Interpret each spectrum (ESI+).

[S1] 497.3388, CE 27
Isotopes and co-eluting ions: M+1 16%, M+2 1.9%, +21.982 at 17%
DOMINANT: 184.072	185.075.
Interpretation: Ion formula probably C24H51NO7P+. The selected precursor is its M+1 isotope peak. Estimated probability 0.86. RT = 3.2 min

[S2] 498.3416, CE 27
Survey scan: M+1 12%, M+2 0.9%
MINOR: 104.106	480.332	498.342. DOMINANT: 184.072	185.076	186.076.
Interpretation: Ion formula probably C24H51NO7P+. The selected precursor is its M+2 isotope peak. Estimated probability 0.60. RT = 3.2 min

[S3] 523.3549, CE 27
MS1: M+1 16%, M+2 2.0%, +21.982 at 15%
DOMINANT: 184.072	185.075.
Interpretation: The ion is C26H53NO7P+. The selected precursor is its M+1 isotope peak. Estimated probability 0.98. RT = 3.2 min

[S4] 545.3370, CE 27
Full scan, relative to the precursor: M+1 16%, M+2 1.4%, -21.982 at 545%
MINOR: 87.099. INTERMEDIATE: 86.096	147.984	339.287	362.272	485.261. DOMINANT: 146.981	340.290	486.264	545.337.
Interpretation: The ion is C26H52NNaO7P+. The selected precursor is its M+1 isotope peak. RT = 3.2 min

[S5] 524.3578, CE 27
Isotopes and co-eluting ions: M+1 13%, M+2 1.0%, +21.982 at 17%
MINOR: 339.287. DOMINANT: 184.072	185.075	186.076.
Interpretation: Ion formula probably C26H53NO7P+. The selected precursor is its M+2 isotope peak. Estimated probability 0.85. RT = 3.2 min

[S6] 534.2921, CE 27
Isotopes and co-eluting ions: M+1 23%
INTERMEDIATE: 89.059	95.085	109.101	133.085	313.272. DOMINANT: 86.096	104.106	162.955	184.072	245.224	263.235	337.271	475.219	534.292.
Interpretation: A weak lead: LPC 16:0, C24H50NO7P, [M+K]+. Estimated probability 0.62. RT = 3.2 min.
Assigned peaks: 534.292 C24H50KNO7P+ precursor; 475.219 C21H41KO7P+ (C3H9N lost); 337.271 C21H37O3+ (C3H13KNO4P lost); 313.272 C19H37O3+; 263.235 C18H31O+; 245.224 C18H29+; 162.955 C2H5KO4P+; 109.101 C8H13+; 104.106 C5H14NO+; 95.085 C7H11+; 86.096 C5H12N+

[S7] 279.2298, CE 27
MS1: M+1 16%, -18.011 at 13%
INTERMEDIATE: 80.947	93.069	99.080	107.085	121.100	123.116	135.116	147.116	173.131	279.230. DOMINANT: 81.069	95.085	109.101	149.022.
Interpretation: The ion is C18H31O2+. Likely class: Fatty Acyls. Possibly formed in the source. Estimated probability 1.00. RT = 3.2 min.
Assigned peaks: 279.230 C18H31O2+ precursor; 147.116 C11H15+ (C7H16O2 lost); 135.116 C10H15+ (C8H16O2 lost); 123.116 C9H15+ (C9H16O2 lost); 121.100 C9H13+ (C9H18O2 lost); 109.101 C8H13+ (C10H18O2 lost); 107.085 C8H11+ (C10H20O2 lost); 99.080 C6H11O+ (C12H20O lost); 95.085 C7H11+ (C11H20O2 lost); 93.069 C7H9+ (C11H22O2 lost); 81.069 C6H9+ (C12H22O2 lost)

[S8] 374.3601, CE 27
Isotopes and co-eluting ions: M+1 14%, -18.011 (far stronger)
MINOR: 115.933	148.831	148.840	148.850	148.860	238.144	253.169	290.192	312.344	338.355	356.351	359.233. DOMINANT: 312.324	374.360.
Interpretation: [M+H]+ of C22H47NO3; a weak lead is 2-[hexadecyl-[2-(2-hydroxyethoxy)ethyl]amino]ethanol, CCCCCCCCCCCCCCCCN(CCO)CCOCCO or something close to it. This scan alone may not settle the call. Estimated probability 0.56. RT = 3.2 min.
Assigned peaks: 374.360 C22H48NO3+ precursor; 356.351 C22H46NO2+ (H2O lost); 312.324 C20H42NO+ (C2H6O2 lost)
Structure candidates for C22H47NO3 [M+H]+, most likely first: 2-[hexadecyl-[2-(2-hydroxyethoxy)ethyl]amino]ethanol, CCCCCCCCCCCCCCCCN(CCO)CCOCCO 0.56; 1-[bis(2-hydroxyethyl)amino]octadecan-2-ol, CCCCCCCCCCCCCCCCC(O)CN(CCO)CCO 0.03; none of these 0.41

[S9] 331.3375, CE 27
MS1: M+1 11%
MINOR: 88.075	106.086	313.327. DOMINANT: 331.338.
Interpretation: Ion formula probably C20H44NO2+. The selected precursor is its M+1 isotope peak. RT = 3.2 min

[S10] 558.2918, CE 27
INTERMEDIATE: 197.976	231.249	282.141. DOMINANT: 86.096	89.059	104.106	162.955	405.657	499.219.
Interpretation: Likely the lipid LPC 18:2 (C26H50NO7P, [M+K]+). Estimated probability 0.77. RT = 3.2 min.
Assigned peaks: 499.219 C23H41KO7P+ (C3H9N lost); 162.955 C2H5KO4P+; 104.106 C5H14NO+; 86.096 C5H12N+

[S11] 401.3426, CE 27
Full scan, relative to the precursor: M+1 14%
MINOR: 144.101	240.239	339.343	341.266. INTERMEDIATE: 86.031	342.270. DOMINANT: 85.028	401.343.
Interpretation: The ion is C23H46NO4+. The selected precursor is its M+1 isotope peak. Estimated probability 0.94. RT = 3.3 min

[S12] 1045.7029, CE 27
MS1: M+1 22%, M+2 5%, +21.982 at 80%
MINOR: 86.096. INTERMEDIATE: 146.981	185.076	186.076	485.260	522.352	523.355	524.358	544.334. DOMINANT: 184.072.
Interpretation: Ion formula probably C52H105N2O14P2+. The selected precursor is its M+2 isotope peak. Estimated probability 0.62. RT = 3.3 min

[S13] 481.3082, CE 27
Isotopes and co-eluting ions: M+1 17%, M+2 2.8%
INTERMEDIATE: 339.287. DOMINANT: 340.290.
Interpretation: The ion is C23H47NO7P+. The selected precursor is its M+1 isotope peak. RT = 3.3 min

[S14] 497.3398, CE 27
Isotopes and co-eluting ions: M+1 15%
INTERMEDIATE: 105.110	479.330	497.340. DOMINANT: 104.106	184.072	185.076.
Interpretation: Ion formula probably C24H51NO7P+. The selected precursor is its M+1 isotope peak. Estimated probability 0.85. RT = 3.3 min

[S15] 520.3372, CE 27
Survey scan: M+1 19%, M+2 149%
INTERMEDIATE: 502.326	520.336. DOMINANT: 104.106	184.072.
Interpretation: Likely formula C26H50NO7P ([M+H]+, ion C26H51NO7P+). Estimated probability 0.97. RT = 3.3 min.
Assigned peaks: 520.336 C26H51NO7P+ precursor; 502.326 C26H49NO6P+ (H2O lost); 184.072 C5H15NO4P+; 104.106 C5H14NO+

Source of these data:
Source: Helicoverpa armigera
Mass spectrometer: Thermo Fusion Tribrid Orbitrap
Medium: artificial diet
Method: positive mode
Time: early response (0.5-6 h)
Treatment: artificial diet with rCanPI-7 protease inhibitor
Material: whole larvae
Sample: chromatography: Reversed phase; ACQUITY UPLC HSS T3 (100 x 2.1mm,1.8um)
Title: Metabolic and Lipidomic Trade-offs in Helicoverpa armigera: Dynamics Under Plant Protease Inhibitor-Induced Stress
